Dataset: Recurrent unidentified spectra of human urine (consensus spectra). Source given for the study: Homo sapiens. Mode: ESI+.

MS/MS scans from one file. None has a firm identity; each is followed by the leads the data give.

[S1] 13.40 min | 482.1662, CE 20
82.065: 12.9 "C5H8N+"
103.048: 2.4
114.066: 2.8
166.086: 4.3 "C9H12NO2+"
170.124: 2.9
184.097: 21.8 "C9H14NO3+"
196.809: 2.7
230.870: 2.8
233.961: 2.9
288.159: 2.8
306.134: 93.6 "C16H20NO5+ loss of C6H8O6"
306.170: 4.4 "C17H24NO4+ loss of C5H4O7"
315.127: 2.9
360.129: 4.7 "C15H22NO9+ loss of C7H6O2"
399.207: 3.2
450.086: 3.0
482.166: 100.0 "C22H28NO11+ (precursor)"
Which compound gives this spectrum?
Ion C22H28NO11+, likely [M+H]+ of C22H27NO11; structure open. (p = 0.82)

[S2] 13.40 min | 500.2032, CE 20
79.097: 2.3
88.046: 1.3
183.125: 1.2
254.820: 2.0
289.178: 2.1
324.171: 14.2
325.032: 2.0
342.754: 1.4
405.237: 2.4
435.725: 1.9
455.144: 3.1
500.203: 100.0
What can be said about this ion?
The ion is C25H30N3O8+. This scan alone may not settle the call.

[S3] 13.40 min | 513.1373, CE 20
337.105: 100.0 "C18H18NaO5+ loss of C6H8O6"
513.139: 5.6 "C24H26NaO11+ (precursor)"
What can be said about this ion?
Tentative composition C24H26NaO11+. (p = 0.68)

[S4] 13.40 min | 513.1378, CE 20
178.227: 6.7
337.105: 100.0 "C18H18NaO5+ loss of C6H8O6"
513.138: 5.4 "C24H26NaO11+ (precursor)"
Annotation?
Tentative composition C24H26NaO11+. (p = 0.67)

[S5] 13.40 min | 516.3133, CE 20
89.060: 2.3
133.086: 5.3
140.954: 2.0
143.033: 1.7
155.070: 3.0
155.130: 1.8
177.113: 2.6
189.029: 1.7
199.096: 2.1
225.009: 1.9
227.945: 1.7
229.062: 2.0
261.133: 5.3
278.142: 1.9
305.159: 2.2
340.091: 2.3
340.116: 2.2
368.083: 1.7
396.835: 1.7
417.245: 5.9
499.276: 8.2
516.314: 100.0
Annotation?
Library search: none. Formula: undetermined. Fragments with one fitting formula: 155.070 C8H11O3+, 133.086 C6H13O3+, 89.060 C4H9O2+. Possible markers: 133.086 (polyethylene glycol unit), 89.060 (polyethylene glycol unit).

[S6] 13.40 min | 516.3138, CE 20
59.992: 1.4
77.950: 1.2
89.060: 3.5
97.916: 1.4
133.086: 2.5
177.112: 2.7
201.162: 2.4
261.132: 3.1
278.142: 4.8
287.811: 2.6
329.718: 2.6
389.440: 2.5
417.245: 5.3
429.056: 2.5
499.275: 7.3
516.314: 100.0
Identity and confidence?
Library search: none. Formula: undetermined. Fragments with one fitting formula: 133.086 C6H13O3+, 89.060 C4H9O2+. Possible markers: 133.086 (polyethylene glycol unit), 89.060 (polyethylene glycol unit).

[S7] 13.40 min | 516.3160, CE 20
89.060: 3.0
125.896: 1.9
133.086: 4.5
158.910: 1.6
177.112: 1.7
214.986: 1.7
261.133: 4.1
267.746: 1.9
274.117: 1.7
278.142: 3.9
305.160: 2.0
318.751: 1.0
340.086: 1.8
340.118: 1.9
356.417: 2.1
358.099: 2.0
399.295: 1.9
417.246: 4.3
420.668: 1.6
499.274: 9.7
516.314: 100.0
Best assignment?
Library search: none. Formula: undetermined. Fragments with one fitting formula: 133.086 C6H13O3+, 89.060 C4H9O2+. Possible markers: 133.086 (polyethylene glycol unit), 89.060 (polyethylene glycol unit).

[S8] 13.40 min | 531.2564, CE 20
71.904: 4.0
76.879: 2.8
77.960: 3.9
148.176: 3.7
178.226: 11.8
188.944: 3.9
199.257: 2.3
210.794: 3.8
253.093: 100.0 "C10H13N4O4+"
279.171: 4.4 "C15H23N2O3+"
321.351: 4.3
382.151: 5.4 "C19H20N5O4+ loss of C6H15NO3"
383.002: 4.8
398.452: 4.0
400.162: 77.3 "C19H22N5O5+ loss of C6H13NO2"
416.230: 5.4 "C21H30N5O4+ loss of C4H5NO3"
462.040: 3.5
480.041: 4.1
490.031: 6.1
495.262: 4.1
513.248: 8.8 "C25H33N6O6+ loss of H2O"
531.256: 54.0 "C25H35N6O7+ (precursor)"
Annotation?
Ion C25H35N6O7+, likely [M+H]+ of C25H34N6O7; structure open. This scan alone may not settle the call. (p = 0.93)

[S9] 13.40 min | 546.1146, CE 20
94.086: 1.8
134.063: 2.3 "C5H12NOS+"
149.125: 1.8
178.228: 4.1
210.991: 1.2
251.897: 2.3
281.095: 2.4
321.917: 2.0
345.385: 2.0
351.859: 2.4
370.084: 52.5 "C16H15F3N3O2S+ loss of C6H8O6"
386.794: 2.0
434.948: 2.5
491.142: 2.4
541.444: 2.1
546.116: 100.0 "C22H23F3N3O8S+ (precursor)"
Annotation?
Ion C22H23F3N3O8S+, likely [M+H]+ of C22H22F3N3O8S; structure open. This scan alone may not settle the call. (p = 0.78).
Possible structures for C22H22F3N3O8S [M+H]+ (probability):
- Cc1c(OCC(F)(F)F)ccnc1CSc1nc2ccc(OC3OC(C(=O)O)C(O)C(O)C3O)cc2[nH]1: 0.30
- other: 0.70

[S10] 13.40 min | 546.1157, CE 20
197.945: 3.4
214.946: 3.2 "C4HF2O6S+"
289.192: 3.6
298.088: 3.2
314.261: 2.9
319.671: 4.1
370.083: 55.7 "C16H15F3N3O2S+ loss of C6H8O6"
373.751: 3.4
376.076: 3.1
419.843: 3.6
546.116: 100.0 "C22H23F3N3O8S+ (precursor)"
What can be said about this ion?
Ion C22H23F3N3O8S+, likely [M+H]+ of C22H22F3N3O8S; structure open. This scan alone may not settle the call. (p = 0.92).
Possible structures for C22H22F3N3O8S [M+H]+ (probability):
- Cc1c(OCC(F)(F)F)ccnc1CSc1nc2ccc(OC3OC(C(=O)O)C(O)C(O)C3O)cc2[nH]1: 0.37
- Cc1c(OCC(F)(F)F)ccnc1CSc1nc2c(OC3OC(C(=O)O)C(O)C(O)C3O)cccc2[nH]1 (in silico): 0.03
- other: 0.60

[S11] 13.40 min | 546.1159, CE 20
131.102: 2.8
157.027: 2.7
174.793: 2.7
178.228: 10.7
189.020: 2.2
207.188: 2.7
233.122: 2.6
233.986: 2.2
370.084: 50.5 "C16H15F3N3O2S+ loss of C6H8O6"
382.666: 2.8
407.205: 1.6
414.694: 1.5
429.747: 2.5
472.352: 2.9
486.223: 2.0
503.042: 1.6
526.104: 2.5
546.117: 100.0 "C22H23F3N3O8S+ (precursor)"
What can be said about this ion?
Ion C22H23F3N3O8S+, likely [M+H]+ of C22H22F3N3O8S; structure open. This scan alone may not settle the call. (p = 0.92).
Possible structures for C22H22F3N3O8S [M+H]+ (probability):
- Cc1c(OCC(F)(F)F)ccnc1CSc1nc2ccc(OC3OC(C(=O)O)C(O)C(O)C3O)cc2[nH]1: 0.37
- Cc1c(OCC(F)(F)F)ccnc1CSc1nc2c(OC3OC(C(=O)O)C(O)C(O)C3O)cccc2[nH]1 (in silico): 0.03
- other: 0.60

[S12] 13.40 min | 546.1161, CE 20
145.911: 2.3
160.060: 2.1
182.855: 3.0
234.811: 2.5
363.222: 3.1
370.083: 45.8 "C16H15F3N3O2S+ loss of C6H8O6"
370.757: 3.0
472.125: 2.9
518.371: 3.0
546.115: 100.0 "C22H23F3N3O8S+ (precursor)"
What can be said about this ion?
Ion C22H23F3N3O8S+, likely [M+H]+ of C22H22F3N3O8S; structure open. This scan alone may not settle the call. (p = 0.92).
Possible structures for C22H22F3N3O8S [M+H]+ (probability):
- Cc1c(OCC(F)(F)F)ccnc1CSc1nc2ccc(OC3OC(C(=O)O)C(O)C(O)C3O)cc2[nH]1: 0.37
- Cc1c(OCC(F)(F)F)ccnc1CSc1nc2c(OC3OC(C(=O)O)C(O)C(O)C3O)cccc2[nH]1 (in silico): 0.03
- other: 0.60

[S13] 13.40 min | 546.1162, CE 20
56.012: 1.9
68.970: 1.5
76.913: 1.3
85.930: 1.0
127.148: 1.5
152.927: 1.7
178.227: 3.3
208.923: 1.1
246.954: 2.0
257.825: 2.0
279.716: 2.0
349.673: 1.9
370.084: 48.9 "C16H15F3N3O2S+ loss of C6H8O6"
405.139: 2.0
454.020: 1.9
505.016: 2.5
546.117: 100.0 "C22H23F3N3O8S+ (precursor)"
Annotation?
Ion C22H23F3N3O8S+, likely [M+H]+ of C22H22F3N3O8S; structure open. This scan alone may not settle the call. (p = 0.92).
Possible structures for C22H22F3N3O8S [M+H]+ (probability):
- Cc1c(OCC(F)(F)F)ccnc1CSc1nc2ccc(OC3OC(C(=O)O)C(O)C(O)C3O)cc2[nH]1: 0.37
- Cc1c(OCC(F)(F)F)ccnc1CSc1nc2c(OC3OC(C(=O)O)C(O)C(O)C3O)cccc2[nH]1 (in silico): 0.03
- other: 0.60

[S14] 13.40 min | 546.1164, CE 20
54.079: 1.4
87.975: 1.4
106.846: 1.3
141.960: 1.3
177.904: 1.4
248.913: 1.3
370.084: 54.8 "C16H15F3N3O2S+ loss of C6H8O6"
370.168: 1.7
401.391: 1.6
443.749: 1.5
446.326: 1.4
546.116: 100.0 "C22H23F3N3O8S+ (precursor)"
Best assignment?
Ion C22H23F3N3O8S+, likely [M+H]+ of C22H22F3N3O8S; structure open. This scan alone may not settle the call. (p = 0.92).
Possible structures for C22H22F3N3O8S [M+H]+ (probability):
- Cc1c(OCC(F)(F)F)ccnc1CSc1nc2ccc(OC3OC(C(=O)O)C(O)C(O)C3O)cc2[nH]1: 0.37
- Cc1c(OCC(F)(F)F)ccnc1CSc1nc2c(OC3OC(C(=O)O)C(O)C(O)C3O)cccc2[nH]1 (in silico): 0.03
- other: 0.60

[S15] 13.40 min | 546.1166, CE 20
55.079: 1.7
88.976: 1.7
107.953: 3.2
129.880: 3.5
130.917: 3.0
154.877: 1.8
209.985: 2.6 "C5H2F2NO6+"
220.000: 2.9
244.075: 2.6
265.999: 2.9
273.307: 2.7
358.014: 2.6 "C12H9FN3O7S+ loss of C10H14F2O"
370.084: 47.3
378.455: 3.1
404.122: 3.0 "C20H17F3N3O3+ loss of C2H6O5S"
428.125: 2.9
546.117: 100.0 "C22H23F3N3O8S+ (precursor)"
Annotation?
Ion C22H23F3N3O8S+, likely [M+H]+ of C22H22F3N3O8S; structure open. This scan alone may not settle the call. (p = 0.92).
Possible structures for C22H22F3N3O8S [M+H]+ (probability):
- Cc1c(OCC(F)(F)F)ccnc1CSc1nc2ccc(OC3OC(C(=O)O)C(O)C(O)C3O)cc2[nH]1: 0.37
- Cc1c(OCC(F)(F)F)ccnc1CSc1nc2c(OC3OC(C(=O)O)C(O)C(O)C3O)cccc2[nH]1 (in silico): 0.03
- other: 0.60
